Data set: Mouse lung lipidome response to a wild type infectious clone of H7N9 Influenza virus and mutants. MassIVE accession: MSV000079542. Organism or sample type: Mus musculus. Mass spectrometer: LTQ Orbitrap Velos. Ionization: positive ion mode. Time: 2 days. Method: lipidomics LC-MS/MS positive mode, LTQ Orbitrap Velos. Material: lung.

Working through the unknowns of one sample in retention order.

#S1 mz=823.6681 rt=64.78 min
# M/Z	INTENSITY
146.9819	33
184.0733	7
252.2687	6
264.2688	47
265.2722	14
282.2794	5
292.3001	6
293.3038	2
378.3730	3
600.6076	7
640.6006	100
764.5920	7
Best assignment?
Ion C46H93N2NaO6P+, likely [M+Na]+ of C46H93N2O6P; structure open.

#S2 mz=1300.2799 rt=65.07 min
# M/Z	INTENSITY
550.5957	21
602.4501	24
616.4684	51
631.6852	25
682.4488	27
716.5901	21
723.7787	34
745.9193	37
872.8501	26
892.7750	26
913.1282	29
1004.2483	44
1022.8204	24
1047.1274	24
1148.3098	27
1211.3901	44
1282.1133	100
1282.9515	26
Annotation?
Ion formula probably C84H167N2O6+. This ion alone may not settle the call.

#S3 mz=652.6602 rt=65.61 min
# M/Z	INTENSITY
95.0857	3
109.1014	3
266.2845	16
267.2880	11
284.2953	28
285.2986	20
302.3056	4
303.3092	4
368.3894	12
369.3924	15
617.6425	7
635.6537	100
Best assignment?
Ion formula C42H86NO3+; adduct and structure open.

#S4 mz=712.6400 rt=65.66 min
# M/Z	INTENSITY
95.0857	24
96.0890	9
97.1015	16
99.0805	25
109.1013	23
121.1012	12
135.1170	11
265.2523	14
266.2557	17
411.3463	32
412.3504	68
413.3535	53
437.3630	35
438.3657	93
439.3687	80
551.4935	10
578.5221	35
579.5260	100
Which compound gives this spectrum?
Ion formula probably C43H86NO6+.

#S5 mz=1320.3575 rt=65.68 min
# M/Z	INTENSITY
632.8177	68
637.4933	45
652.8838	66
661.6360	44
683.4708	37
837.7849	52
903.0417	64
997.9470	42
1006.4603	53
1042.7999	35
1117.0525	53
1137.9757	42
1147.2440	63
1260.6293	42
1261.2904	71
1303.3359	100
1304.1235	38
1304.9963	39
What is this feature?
Losses from the precursor: NH3 to 1303.3359, C3H9N to 1261.2904.

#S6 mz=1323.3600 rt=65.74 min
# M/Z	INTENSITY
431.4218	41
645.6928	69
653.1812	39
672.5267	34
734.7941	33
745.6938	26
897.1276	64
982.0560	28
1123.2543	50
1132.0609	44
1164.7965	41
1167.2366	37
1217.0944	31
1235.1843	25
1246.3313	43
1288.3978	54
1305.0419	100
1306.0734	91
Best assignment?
Ion formula probably C65H61Cl2N10O17+. This ion alone may not settle the call. Some main peaks are unassigned, so the spectrum may be mixed.

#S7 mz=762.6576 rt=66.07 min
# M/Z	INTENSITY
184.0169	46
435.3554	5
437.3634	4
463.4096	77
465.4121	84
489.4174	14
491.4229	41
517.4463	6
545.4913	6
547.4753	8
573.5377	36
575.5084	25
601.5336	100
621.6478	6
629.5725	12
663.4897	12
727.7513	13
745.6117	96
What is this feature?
Ion formula C47H88NO6+; adduct and structure open. A better scan would help confirm this.

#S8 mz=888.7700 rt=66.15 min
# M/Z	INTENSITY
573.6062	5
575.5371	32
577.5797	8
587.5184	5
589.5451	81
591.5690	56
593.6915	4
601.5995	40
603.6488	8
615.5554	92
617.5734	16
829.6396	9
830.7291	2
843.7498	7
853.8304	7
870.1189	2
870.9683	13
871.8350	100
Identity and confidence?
Ion formula probably C55H102NO7+. Class: Glycerolipids. A better scan would help confirm this.

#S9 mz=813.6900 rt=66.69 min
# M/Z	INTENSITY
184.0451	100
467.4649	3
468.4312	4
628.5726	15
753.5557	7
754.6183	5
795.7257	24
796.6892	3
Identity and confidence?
Ion formula probably C47H94N2O6P+.

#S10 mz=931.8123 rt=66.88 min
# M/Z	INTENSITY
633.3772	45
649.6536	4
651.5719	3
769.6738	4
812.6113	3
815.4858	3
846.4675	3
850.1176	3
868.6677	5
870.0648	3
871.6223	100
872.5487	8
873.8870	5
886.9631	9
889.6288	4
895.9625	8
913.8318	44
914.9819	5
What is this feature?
Ion formula probably C62H107O5+. Some main peaks are unassigned, so the spectrum may be mixed.

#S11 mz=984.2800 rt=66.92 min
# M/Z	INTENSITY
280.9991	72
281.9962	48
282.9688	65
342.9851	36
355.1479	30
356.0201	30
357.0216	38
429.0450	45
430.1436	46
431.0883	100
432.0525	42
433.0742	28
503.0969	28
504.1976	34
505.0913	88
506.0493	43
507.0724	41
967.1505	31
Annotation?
Likely siloxane background ion. A better scan would help confirm this.

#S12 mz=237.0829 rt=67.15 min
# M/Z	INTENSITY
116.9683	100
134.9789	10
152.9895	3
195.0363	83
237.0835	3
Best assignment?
Reads as calcium adduct ion (CaC8H21O3S+).

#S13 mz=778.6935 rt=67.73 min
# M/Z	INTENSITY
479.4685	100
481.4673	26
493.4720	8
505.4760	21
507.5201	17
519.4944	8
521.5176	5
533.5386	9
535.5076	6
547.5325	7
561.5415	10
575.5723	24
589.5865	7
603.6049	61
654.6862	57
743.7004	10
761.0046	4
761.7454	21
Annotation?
Ion formula C48H92NO6+; adduct and structure open. A better scan would help confirm this.

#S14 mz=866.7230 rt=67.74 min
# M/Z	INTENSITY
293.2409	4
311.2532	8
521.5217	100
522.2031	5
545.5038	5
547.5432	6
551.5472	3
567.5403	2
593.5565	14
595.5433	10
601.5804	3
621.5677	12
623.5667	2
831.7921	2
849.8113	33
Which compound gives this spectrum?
Ion formula probably C55H96NO6+.

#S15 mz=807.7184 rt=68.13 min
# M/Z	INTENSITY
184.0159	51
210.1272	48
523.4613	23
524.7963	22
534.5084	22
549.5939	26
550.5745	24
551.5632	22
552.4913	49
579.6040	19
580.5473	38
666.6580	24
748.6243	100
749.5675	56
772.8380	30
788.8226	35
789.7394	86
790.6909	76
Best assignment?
Losses from the precursor: NH3 to 790.6909. Ion formula probably C49H95N2O6+. This ion alone may not settle the call.

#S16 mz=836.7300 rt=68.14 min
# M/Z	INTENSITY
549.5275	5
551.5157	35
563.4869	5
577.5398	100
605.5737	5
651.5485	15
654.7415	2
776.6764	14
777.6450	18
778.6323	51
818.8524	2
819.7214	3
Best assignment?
Ion formula probably C51H98NO7+. A better scan would help confirm this.

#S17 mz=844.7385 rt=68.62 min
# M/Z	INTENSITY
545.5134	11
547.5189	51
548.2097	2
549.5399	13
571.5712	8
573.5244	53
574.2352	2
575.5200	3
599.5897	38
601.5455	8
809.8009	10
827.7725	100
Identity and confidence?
Ion formula C53H98NO6+; adduct and structure open. A better scan would help confirm this.

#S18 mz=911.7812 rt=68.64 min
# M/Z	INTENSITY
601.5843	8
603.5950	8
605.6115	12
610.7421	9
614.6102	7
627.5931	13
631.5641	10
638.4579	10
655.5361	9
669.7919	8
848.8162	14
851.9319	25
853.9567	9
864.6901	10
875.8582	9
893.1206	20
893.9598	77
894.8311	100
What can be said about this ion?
Ion formula probably C57H103N2O6+. This ion alone may not settle the call.

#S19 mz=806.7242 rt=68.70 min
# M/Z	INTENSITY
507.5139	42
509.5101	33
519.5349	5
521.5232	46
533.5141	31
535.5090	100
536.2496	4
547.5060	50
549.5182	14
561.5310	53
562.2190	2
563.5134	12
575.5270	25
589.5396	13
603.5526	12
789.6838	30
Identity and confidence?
Ion formula probably C50H96NO6+.

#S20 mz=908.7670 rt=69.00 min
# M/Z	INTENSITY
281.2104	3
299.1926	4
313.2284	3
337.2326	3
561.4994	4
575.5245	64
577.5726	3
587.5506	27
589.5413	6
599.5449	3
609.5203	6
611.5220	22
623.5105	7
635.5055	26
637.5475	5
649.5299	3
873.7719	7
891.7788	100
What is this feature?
Ion formula probably C58H102NO6+.

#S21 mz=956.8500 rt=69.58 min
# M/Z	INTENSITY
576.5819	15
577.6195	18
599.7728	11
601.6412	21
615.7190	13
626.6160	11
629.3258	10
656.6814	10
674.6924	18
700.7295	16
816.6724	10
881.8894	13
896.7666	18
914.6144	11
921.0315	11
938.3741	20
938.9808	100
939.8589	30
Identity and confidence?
Ion formula probably C57H114NO9+.

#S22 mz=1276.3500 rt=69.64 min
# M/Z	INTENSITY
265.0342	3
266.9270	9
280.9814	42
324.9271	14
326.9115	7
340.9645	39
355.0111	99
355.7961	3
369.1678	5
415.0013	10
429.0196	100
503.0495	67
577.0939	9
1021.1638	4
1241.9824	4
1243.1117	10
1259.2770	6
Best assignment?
Likely siloxane background ion. A better scan would help confirm this.

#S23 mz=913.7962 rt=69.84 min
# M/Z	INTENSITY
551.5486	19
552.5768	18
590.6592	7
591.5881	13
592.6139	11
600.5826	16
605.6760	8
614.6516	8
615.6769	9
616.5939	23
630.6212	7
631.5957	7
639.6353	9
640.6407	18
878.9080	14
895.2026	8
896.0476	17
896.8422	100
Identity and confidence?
Ion formula probably C57H105N2O6+. This ion alone may not settle the call.

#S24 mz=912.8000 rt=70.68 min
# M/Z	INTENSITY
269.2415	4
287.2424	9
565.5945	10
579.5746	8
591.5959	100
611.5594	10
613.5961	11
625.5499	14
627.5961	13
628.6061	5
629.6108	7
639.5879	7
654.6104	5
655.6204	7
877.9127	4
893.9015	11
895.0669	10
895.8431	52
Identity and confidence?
Ion formula probably C58H106NO6+. Class: Glycerolipids.

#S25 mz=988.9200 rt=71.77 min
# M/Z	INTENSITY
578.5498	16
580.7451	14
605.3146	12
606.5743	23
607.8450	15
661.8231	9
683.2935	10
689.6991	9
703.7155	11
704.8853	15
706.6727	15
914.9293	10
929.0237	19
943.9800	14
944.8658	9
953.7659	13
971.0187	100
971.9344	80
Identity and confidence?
Ion formula probably C63H120NO6+. What was isolated is the M+2 isotope of that ion.
